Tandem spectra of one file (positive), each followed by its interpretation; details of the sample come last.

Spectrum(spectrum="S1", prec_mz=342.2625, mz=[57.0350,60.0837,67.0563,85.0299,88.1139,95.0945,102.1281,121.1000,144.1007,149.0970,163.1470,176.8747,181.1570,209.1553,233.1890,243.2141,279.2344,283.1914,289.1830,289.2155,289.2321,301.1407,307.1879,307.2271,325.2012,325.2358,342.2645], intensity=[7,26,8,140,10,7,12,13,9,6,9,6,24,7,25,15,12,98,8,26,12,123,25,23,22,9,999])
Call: Best ion formula, uncertain: C19H36NO4+. RT 35 s.

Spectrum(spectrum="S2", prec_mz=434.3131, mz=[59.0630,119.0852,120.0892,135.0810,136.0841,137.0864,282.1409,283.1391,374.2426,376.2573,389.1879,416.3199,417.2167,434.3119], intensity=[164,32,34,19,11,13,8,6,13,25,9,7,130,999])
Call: Small ions: 135.0810 C9H11O+, 119.0852 C9H11+. RT 35 s.

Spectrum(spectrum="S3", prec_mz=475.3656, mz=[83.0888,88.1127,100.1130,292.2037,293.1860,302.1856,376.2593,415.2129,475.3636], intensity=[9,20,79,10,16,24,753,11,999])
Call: Formula candidates: C27H47N4O3+ (74% of fragment height). RT 36 s.

Spectrum(spectrum="S4", prec_mz=768.5400, mz=[376.2599,393.2863,751.5098,768.5378], intensity=[999,544,75,155], assignment=["C21H34N3O3+","C21H37N4O3+","C42H67N6O6+ (NH3 lost)","precursor"])
Call: C42H70N7O6+; most likely C21H33N3O3 as [2M+NH4]+. No structure assigned. Another ion of the same compound would help confirm this. RT 36 s.

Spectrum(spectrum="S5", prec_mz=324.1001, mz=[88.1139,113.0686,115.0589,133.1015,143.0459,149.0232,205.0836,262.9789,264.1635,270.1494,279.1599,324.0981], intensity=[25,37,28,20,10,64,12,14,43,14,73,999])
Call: Composition C17H19KNO3+; not identified further. Another ion of the same compound would help confirm this. RT 38 s.

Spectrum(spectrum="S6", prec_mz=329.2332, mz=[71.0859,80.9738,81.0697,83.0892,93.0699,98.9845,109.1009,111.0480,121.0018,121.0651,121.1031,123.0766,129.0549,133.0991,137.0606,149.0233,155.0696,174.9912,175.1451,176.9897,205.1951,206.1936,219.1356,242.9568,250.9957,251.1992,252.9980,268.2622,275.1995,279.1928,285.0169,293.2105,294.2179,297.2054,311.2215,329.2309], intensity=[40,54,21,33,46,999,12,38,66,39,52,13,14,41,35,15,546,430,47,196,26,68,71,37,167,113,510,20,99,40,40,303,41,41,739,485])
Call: Neutral losses: H2O to 311.2215, 2 H2O to 293.2105. RT 38 s.

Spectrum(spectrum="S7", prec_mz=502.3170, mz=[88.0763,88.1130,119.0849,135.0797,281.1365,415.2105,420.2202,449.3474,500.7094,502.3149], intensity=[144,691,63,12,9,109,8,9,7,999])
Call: Small ions: 119.0849 C9H11+, 88.0763 C4H10NO+. RT 39 s.

Spectrum(spectrum="S8", prec_mz=281.1377, mz=[57.0360,65.0442,69.0361,81.0325,83.0504,85.0328,91.0547,98.9768,100.9709,101.0646,105.0697,107.0859,116.0628,119.0885,122.0348,129.0531,133.0627,135.0801,145.1002,147.0654,149.0227,150.0273,151.0281,167.1396,175.1100,175.1492,180.9758,181.0860,203.1513,207.0928,221.1558,263.1060,263.1620,263.1723,263.2026,281.1372], intensity=[30,36,112,37,70,37,82,44,39,41,48,414,51,76,43,62,59,999,33,184,294,549,513,35,27,27,27,27,68,87,81,39,50,33,77,593], assignment=["","","","","","","C7H7+","","","","C8H9+","C8H11+","","","","","","C9H11O+","","C6H11O4+","C8H5O3+","","","","","","","","","","","","","","","precursor"])
Call: Composition C15H21O5+; not identified further. A better scan would help confirm this. RT 40 s.

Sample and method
Species: Homo sapiens
Preparation in this study: Serum lipid extraction.
Clinical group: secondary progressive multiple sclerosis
Method: LC-QTOF positive mode
Material: serum
Title: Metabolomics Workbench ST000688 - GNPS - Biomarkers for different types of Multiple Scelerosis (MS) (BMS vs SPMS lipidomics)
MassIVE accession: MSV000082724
